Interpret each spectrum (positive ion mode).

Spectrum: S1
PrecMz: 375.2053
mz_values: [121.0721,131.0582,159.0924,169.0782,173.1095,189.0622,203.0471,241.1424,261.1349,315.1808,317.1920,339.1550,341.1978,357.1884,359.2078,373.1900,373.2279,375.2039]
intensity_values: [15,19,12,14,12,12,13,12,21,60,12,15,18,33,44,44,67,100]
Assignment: Formula: undetermined. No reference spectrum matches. RT 251 s.

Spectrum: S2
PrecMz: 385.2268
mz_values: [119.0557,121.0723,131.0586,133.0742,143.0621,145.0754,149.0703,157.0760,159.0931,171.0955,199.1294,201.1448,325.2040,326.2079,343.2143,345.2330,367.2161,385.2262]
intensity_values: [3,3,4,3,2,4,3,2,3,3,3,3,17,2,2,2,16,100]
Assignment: Precursor loses H2O to 367.2161, C2H4O2 to 325.2040. By mass alone: 157.0760 C10H9N2+. Formula: undetermined. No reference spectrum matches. RT 252 s.

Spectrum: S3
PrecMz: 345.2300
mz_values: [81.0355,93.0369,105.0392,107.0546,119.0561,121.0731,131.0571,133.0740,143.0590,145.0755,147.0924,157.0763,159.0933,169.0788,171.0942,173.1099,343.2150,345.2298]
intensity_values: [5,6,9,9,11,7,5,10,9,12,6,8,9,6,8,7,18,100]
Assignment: By mass alone: 157.0763 C10H9N2+, 145.0755 C9H9N2+. Formula: undetermined. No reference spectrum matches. RT 252 s.

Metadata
Organism or sample type: Sarcophyton glaucum
Mass spectrometer: maXis
Setting: marine, 5-30 m depth
Method: C18 reverse phase, ESI positive, maXis
Material: soft coral, dried
Extract: dichloromethane-methanol (1:1)
Project: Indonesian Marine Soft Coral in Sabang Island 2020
Keywords: Diterpenoid, Cembrane, Sabang Island
MassIVE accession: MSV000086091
